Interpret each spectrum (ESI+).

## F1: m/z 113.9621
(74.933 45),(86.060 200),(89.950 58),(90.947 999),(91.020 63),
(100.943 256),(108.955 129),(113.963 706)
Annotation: Probably not a sample metabolite as such: iron adduct ion, FeC2H4NO+. A better scan would help confirm this. Observed at 10.7 min.

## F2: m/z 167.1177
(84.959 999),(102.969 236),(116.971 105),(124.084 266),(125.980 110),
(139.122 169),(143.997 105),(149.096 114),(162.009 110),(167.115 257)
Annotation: Best ion formula, uncertain: C9H15N2O+. A better scan would help confirm this. Much of the strong signal is not assigned to this ion. Observed at 11.0 min.

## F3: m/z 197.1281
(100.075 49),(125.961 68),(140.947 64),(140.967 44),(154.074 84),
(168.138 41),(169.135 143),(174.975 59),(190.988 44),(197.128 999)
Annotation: Best ion formula, uncertain: C10H17N2O2+. Observed at 10.9 min.

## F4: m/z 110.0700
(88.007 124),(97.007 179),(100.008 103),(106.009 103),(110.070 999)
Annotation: Composition C5H8N3+; not identified further. A better scan would help confirm this. Observed at 10.0 min.

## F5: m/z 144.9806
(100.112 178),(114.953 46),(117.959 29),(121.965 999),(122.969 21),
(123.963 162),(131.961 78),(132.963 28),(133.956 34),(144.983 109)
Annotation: Reads as inorganic or metal-containing ion. Observed at 10.0 min.

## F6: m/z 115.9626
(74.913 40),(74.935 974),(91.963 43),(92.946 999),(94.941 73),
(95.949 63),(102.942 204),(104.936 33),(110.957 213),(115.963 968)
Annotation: Reads as inorganic or metal-containing ion. A better scan would help confirm this. Observed at 10.0 min.

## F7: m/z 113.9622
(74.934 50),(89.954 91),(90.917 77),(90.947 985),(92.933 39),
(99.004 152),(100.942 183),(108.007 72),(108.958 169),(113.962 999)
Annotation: Probably not a sample metabolite as such: iron adduct ion, FeC2H4NO+. A better scan would help confirm this. Observed at 11.5 min.

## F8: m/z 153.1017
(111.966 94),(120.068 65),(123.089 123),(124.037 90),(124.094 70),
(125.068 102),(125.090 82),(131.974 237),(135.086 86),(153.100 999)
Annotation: Best ion formula, uncertain: C8H13N2O+. A better scan would help confirm this. Observed at 11.0 min.

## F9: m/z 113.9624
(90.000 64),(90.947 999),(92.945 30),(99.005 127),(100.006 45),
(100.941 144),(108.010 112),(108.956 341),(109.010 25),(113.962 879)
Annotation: Reads as inorganic or metal-containing ion. Observed at 10.1 min.

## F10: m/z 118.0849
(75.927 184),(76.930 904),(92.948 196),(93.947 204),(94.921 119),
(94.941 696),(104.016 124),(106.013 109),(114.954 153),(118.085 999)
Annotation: Best ion formula, uncertain: C5H12NO2+. Much of the strong signal is not assigned to this ion. Observed at 10.0 min.

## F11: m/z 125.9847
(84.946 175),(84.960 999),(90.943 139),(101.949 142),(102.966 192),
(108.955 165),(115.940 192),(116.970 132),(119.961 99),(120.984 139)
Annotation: Reads as inorganic or metal-containing ion. A better scan would help confirm this. Observed at 10.3 min.

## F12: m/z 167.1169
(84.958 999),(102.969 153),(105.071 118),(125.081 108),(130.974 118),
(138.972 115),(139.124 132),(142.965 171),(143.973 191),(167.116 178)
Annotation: Best ion formula, uncertain: C9H15N2O+. A better scan would help confirm this. Much of the strong signal is not assigned to this ion. Observed at 10.6 min.

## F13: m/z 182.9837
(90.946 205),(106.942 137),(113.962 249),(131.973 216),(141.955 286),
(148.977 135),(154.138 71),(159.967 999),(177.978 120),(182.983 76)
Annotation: Reads as inorganic or metal-containing ion. Observed at 10.7 min.

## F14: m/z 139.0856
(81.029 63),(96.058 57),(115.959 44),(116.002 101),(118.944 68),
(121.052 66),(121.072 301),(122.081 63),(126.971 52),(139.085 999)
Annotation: Composition C7H11N2O+; not identified further. A better scan would help confirm this. Observed at 11.0 min.

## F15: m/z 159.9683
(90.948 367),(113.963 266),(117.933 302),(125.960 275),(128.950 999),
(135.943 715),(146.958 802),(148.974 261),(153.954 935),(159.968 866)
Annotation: Reads as inorganic or metal-containing ion. Observed at 10.6 min.

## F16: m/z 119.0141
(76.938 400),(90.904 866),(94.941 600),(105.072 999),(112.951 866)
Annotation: Reads as inorganic or metal-containing ion. A better scan would help confirm this. Observed at 11.6 min.

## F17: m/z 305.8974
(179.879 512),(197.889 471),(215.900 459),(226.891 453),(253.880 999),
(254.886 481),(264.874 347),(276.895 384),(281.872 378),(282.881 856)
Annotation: Reads as inorganic or metal-containing ion. Observed at 10.2 min.

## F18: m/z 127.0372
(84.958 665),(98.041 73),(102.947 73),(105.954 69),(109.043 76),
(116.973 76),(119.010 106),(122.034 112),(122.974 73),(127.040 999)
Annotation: Reads as inorganic or metal-containing ion. A better scan would help confirm this. Observed at 11.0 min.

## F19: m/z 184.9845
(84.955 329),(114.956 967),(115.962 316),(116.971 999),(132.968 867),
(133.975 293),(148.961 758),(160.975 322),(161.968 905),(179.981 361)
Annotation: Reads as inorganic or metal-containing ion. A better scan would help confirm this. Observed at 10.1 min.

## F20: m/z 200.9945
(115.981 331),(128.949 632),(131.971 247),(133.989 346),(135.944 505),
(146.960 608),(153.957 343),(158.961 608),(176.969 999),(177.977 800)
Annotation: Reads as inorganic or metal-containing ion. Observed at 10.2 min.

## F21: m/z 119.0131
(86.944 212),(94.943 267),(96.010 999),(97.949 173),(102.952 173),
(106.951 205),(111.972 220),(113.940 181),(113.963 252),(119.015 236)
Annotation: Reads as inorganic or metal-containing ion. A better scan would help confirm this. Observed at 10.4 min.

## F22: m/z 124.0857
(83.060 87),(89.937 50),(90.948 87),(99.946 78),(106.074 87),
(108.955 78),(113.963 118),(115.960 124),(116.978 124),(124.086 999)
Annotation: Composition C6H10N3+; not identified further. A better scan would help confirm this. Observed at 11.7 min.

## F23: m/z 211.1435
(86.096 187) (C5H12N+ (loss of C6H7NO2)),(98.059 44) (C5H8NO+ (loss of C6H11NO)),(113.035 44) (C4H5N2O2+ (loss of C7H14)),(120.963 45),(137.057 45),
(138.125 55),(141.000 48),(154.076 39),(183.149 71) (C10H19N2O+ (loss of CO)),(211.145 999) (precursor)
Annotation: Ion C11H19N2O2+, likely [M+H]+ of C11H18N2O2; structure open. Observed at 11.9 min.
Candidates for C11H18N2O2 [M+H]+, with the chance of each: Cyclo(proline-leucine), CC(C)CC1NC(=O)C2CCCN2C1=O, p=43% | CCCCC1NC(=O)C2CCCN2C1=O, p=7% | none of these, p=50%

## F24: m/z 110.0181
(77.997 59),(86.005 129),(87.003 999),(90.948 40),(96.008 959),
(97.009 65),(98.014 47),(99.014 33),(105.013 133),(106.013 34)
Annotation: Probably not a sample metabolite as such: magnesium adduct ion, MgC2H7O2Na+. Observed at 10.4 min.

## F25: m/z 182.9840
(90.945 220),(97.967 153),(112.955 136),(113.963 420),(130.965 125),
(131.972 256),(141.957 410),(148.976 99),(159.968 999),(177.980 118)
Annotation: Reads as inorganic or metal-containing ion. Observed at 10.2 min.

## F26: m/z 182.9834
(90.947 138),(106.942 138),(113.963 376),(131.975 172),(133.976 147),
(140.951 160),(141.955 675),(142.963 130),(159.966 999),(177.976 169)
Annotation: Reads as inorganic or metal-containing ion. A better scan would help confirm this. Observed at 11.3 min.

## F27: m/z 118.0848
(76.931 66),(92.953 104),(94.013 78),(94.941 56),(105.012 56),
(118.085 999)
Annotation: Reads as inorganic or metal-containing ion. A better scan would help confirm this. Observed at 11.7 min.

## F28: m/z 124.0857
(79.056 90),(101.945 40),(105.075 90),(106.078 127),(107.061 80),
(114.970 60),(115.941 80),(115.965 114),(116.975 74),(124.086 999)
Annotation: Best ion formula, uncertain: C6H10N3+. A better scan would help confirm this. Observed at 12.1 min.

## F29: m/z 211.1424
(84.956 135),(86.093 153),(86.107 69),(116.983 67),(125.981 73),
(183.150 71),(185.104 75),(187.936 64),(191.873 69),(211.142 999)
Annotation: Best ion formula, uncertain: C11H19N2O2+. A better scan would help confirm this. Observed at 10.3 min.

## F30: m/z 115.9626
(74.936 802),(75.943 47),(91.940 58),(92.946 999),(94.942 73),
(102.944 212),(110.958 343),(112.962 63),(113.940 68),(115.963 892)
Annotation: Reads as inorganic or metal-containing ion. Observed at 12.1 min.

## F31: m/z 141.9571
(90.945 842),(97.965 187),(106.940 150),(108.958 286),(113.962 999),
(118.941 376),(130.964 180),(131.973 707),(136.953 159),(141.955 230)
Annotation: Reads as inorganic or metal-containing ion. Observed at 10.1 min.

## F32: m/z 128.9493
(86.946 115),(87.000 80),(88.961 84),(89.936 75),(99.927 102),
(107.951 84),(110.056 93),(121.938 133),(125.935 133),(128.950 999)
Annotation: Best ion formula, uncertain: C2H3Cl2O2+. A better scan would help confirm this. Observed at 10.3 min.

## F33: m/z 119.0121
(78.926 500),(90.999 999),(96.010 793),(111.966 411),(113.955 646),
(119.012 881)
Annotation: Reads as inorganic or metal-containing ion. A better scan would help confirm this. Observed at 11.5 min.

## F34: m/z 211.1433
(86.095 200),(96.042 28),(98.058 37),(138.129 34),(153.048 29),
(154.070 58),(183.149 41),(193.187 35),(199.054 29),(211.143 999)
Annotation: [M+H]+ of C11H18N2O2; a weak lead is Cyclo(proline-leucine), CC(C)CC1NC(=O)C2CCCN2C1=O or something close to it. Observed at 11.4 min.

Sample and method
Study organism: Escherichia coli
Mass spectrometer: maXis 4G
Material: culture supernatant
Extract: solid-phase extraction, methanol eluate
Medium: tryptic soy broth
Data set: AMG Bloom Attack
Tags: bacteria, cultures, bloom
